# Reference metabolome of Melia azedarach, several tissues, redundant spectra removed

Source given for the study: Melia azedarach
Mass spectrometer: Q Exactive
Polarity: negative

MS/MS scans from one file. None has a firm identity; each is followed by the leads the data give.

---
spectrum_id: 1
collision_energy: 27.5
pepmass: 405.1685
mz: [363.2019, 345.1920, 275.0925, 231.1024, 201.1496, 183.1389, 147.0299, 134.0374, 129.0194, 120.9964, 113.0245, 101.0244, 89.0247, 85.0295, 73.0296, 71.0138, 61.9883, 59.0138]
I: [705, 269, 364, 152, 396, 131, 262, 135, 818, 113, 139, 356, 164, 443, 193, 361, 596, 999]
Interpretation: Small ions: 113.0245 C5H5O3-, 101.0244 C4H5O3-, 89.0247 C3H5O3-, 85.0295 C4H5O2-, 73.0296 C3H5O2-, 71.0138 C3H3O2-, 59.0138 C2H3O2-.

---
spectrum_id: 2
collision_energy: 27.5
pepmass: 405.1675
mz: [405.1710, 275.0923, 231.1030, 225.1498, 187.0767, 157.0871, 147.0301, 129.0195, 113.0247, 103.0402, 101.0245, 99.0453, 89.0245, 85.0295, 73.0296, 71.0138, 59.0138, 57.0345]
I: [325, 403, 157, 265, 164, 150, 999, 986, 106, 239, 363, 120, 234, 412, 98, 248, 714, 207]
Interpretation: Candidate ion formulas, none certain: C20H25N2O7- (89% of fragment height). Small ions: 157.0871 C8H13O3-, 129.0195 C5H5O4-, 113.0247 C5H5O3-, 103.0402 C4H7O3-, 101.0245 C4H5O3-, 99.0453 C5H7O2-, 89.0245 C3H5O3-, 85.0295 C4H5O2-, 73.0296 C3H5O2-, 71.0138 C3H3O2-, 59.0138 C2H3O2-, 57.0345 C3H5O-.

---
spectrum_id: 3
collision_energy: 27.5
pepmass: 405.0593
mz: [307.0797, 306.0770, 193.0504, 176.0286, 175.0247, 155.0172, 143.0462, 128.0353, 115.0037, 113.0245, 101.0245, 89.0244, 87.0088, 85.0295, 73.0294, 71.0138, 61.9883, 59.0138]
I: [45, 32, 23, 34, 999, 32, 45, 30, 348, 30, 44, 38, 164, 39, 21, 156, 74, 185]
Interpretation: Small ions: 115.0037 C4H3O4-, 87.0088 C3H3O3-, 71.0138 C3H3O2-, 59.0138 C2H3O2-.
